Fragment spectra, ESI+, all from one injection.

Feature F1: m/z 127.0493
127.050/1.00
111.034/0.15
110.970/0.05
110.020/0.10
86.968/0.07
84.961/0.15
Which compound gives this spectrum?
Tentative composition C5H7N2O2+. RT 1.4 min.

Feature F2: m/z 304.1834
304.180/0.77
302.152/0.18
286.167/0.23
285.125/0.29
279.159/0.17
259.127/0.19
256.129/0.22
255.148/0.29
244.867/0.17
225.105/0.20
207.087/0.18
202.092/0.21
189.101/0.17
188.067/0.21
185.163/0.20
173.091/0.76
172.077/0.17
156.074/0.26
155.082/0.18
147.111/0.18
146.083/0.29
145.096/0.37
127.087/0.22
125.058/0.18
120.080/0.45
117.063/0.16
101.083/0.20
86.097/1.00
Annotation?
Fragments with one fitting formula: 145.096 C6H13N2O2+, 127.087 C6H11N2O+, 120.080 C8H10N+, 86.097 C5H12N+. RT 1.6 min.

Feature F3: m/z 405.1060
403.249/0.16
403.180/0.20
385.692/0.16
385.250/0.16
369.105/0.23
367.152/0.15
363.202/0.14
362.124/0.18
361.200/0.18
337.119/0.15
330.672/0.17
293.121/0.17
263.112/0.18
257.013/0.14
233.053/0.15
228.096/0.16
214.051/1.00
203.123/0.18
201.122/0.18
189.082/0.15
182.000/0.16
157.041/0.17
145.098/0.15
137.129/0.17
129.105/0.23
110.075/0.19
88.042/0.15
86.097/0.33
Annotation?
Composition C20H18N2NaO6+; not identified further. This ion alone may not settle the call. RT 2.1 min.

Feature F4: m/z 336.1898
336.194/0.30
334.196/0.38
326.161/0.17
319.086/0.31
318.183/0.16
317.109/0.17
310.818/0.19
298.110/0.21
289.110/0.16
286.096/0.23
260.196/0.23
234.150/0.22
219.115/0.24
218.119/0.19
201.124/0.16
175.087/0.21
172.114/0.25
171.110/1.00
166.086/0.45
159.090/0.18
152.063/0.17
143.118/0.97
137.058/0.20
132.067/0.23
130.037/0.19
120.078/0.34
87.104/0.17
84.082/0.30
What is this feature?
Tentative composition C17H26N3O4+. A better scan would help confirm this. RT 2.1 min.

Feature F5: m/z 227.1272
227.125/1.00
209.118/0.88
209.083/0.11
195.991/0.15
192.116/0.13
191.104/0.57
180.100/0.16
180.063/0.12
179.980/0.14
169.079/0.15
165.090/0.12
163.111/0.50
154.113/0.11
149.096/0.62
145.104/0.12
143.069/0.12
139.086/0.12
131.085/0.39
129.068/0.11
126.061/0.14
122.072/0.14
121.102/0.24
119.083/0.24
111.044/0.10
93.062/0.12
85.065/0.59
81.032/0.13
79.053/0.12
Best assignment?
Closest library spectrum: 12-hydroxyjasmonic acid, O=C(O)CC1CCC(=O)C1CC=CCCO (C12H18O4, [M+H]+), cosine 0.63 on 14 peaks; too weak to name it. Tentative formulas, best first: C12H19O4+, score 0.93. The first would be C12H18O4 as [M+H]+. If C12H19O4+: assigned ions: 209.118 C12H17O3+, 165.090 C10H13O2+, 163.111 C11H15O+, 149.096 C10H13O+, 143.069 C7H11O3+, 131.085 C10H11+, 111.044 C6H7O2+, 85.065 C5H9O+, 81.032 C5H5O+. Neutral losses: CH2O2 + H2O to 163.111. RT 2.2 min.

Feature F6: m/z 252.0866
252.089/0.13 precursor
250.177/0.07
242.048/0.06
241.044/0.06
235.167/0.11
235.078/0.06
234.079/0.10
230.056/0.08
228.104/0.08
221.059/0.07
217.162/0.07
210.081/0.07
207.086/0.08
206.082/1.00 C11H12NO3+ loss of CH2O2
191.143/0.07
190.021/0.07
177.106/0.06
174.054/0.07 C10H8NO2+ loss of C2H6O3
166.078/0.06
162.056/0.08 C9H8NO2+ loss of C3H6O3
148.105/0.06
146.059/0.19 C9H8NO+ loss of C3H6O4
136.079/0.09
121.082/0.09
120.080/0.35 C8H10N+ loss of C4H4O5
118.066/0.05
103.076/0.08
83.083/0.05
Identity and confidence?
Likely formula C12H13NO5 ([M+H]+, ion C12H14NO5+). RT 2.2 min.

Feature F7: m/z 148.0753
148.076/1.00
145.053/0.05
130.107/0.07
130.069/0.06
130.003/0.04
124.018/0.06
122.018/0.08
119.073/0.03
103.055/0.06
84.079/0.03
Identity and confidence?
Tentative composition C9H10NO+. RT 2.6 min.

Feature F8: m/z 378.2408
376.218/0.21
376.132/0.16
376.095/0.09
359.130/0.15
334.231/0.10
331.085/0.10
292.760/0.10
291.096/0.13
268.891/0.10
262.735/0.10
249.125/0.12 C13H17N2O3+ loss of C7H15NO
247.135/0.09
229.158/0.10 C16H21O+ loss of C4H11N3O3
217.135/0.13
217.064/0.09
214.163/0.25
213.160/1.00 C11H21N2O2+ loss of C9H11NO2
205.087/0.10 C12H13O3+ loss of C8H19N3O
188.094/0.09
185.159/0.36
171.112/0.11 C8H15N2O2+
166.086/0.12 C9H12NO2+
144.084/0.16
130.067/0.16
129.103/0.11 C6H13N2O+
120.081/0.22 C8H10N+
86.097/0.40 C5H12N+
84.077/0.09
Annotation?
Likely formula C20H31N3O4 ([M+H]+, ion C20H32N3O4+). A better scan would help confirm this. RT 2.6 min.
Chance of each structure for C20H31N3O4 [M+H]+: 6% Val-Ile-Phe, CCC(C)C(NC(=O)C(N)C(C)C)C(=O)NC(Cc1ccccc1)C(=O)O; 6% Leu-Val-Phe, CC(C)CC(N)C(=O)NC(C(=O)NC(Cc1ccccc1)C(=O)O)C(C)C; 5% Ile-Val-Phe, CCC(C)C(N)C(=O)NC(C(=O)NC(Cc1ccccc1)C(=O)O)C(C)C; 3% Val-Leu-Phe, CC(C)CC(NC(=O)C(N)C(C)C)C(=O)NC(Cc1ccccc1)C(=O)O; 80% not listed

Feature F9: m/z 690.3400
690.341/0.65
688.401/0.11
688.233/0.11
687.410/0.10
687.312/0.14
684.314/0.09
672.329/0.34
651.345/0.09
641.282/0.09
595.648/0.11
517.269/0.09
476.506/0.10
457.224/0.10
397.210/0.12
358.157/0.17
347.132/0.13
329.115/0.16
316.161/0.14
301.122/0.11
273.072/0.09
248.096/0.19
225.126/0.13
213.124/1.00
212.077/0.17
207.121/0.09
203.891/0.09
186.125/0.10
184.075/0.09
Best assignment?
Tentative formulas, best first: C36H53NO10P+, score 0.36. Neutral losses: H2O to 672.329. RT 2.8 min.

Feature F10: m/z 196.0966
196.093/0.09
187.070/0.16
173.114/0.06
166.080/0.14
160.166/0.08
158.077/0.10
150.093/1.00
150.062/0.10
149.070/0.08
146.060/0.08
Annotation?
Tentative composition C10H14NO3+. RT 2.9 min.

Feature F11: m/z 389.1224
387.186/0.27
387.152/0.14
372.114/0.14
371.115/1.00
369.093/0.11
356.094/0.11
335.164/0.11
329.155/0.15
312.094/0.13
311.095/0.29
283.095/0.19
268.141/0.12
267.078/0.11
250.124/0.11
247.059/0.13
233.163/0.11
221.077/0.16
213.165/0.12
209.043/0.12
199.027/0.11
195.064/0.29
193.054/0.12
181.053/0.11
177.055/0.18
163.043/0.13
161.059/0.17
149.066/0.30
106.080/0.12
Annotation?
Likely formula C20H20O8 ([M+H]+, ion C20H21O8+). RT 3.5 min.

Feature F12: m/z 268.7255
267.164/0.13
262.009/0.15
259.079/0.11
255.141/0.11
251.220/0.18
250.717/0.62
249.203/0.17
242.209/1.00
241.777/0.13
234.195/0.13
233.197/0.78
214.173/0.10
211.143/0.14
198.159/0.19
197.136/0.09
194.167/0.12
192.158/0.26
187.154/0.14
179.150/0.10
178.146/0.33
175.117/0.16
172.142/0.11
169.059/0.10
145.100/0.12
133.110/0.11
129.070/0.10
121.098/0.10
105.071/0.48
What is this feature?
No confident match or formula. RT 3.6 min.

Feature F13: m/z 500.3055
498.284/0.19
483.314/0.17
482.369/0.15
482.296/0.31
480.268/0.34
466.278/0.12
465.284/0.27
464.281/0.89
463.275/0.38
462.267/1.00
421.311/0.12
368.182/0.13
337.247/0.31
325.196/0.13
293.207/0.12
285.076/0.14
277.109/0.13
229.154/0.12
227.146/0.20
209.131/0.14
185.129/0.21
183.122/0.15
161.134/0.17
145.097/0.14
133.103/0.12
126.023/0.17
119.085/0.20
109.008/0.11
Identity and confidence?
Tentative composition C26H46NO6S+. RT 4.2 min.

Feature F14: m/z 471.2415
471.242/0.31 precursor
469.178/0.10
468.234/0.11
453.326/0.12
453.296/0.11
453.231/0.28 C24H37O6S+ loss of H2O
373.270/0.59 C24H37O3+ loss of H2O4S
356.264/0.20
355.265/1.00 C21H39O2S+ loss of C3O5
319.246/0.11
303.051/0.13 C12H15O7S+ loss of C12H24
289.212/0.11
253.210/0.09
209.140/0.09
207.138/0.21 C13H19O2+
201.164/0.11 C15H21+
195.138/0.18 C12H19O2+
171.119/0.10 C10H19S+
161.132/0.15 C12H17+
159.116/0.14 C12H15+
157.101/0.11 C12H13+
145.101/0.13 C11H13+
135.114/0.10
133.104/0.23 C7H17S+
123.120/0.10
119.086/0.21 C9H11+
114.066/0.10
95.085/0.10 C7H11+
What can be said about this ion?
Tentative composition C24H39O7S+. RT 4.2 min.

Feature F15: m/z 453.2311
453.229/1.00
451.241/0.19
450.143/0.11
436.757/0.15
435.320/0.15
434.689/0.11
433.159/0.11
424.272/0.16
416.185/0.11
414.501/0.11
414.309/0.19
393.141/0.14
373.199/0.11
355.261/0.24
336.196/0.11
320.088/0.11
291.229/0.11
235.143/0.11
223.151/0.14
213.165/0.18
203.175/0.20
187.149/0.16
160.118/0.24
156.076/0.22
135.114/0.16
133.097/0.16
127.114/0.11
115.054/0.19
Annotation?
Tentative composition C24H37O6S+. This ion alone may not settle the call. RT 4.2 min.

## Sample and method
Species: Mus musculus
Instrument: maXis
Preparation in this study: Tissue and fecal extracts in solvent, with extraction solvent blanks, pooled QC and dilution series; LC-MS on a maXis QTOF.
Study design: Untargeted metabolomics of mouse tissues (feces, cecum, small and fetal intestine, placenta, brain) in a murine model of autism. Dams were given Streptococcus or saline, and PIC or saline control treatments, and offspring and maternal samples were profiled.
Material: cecum
Study: CalTech murine model autism study
Tags: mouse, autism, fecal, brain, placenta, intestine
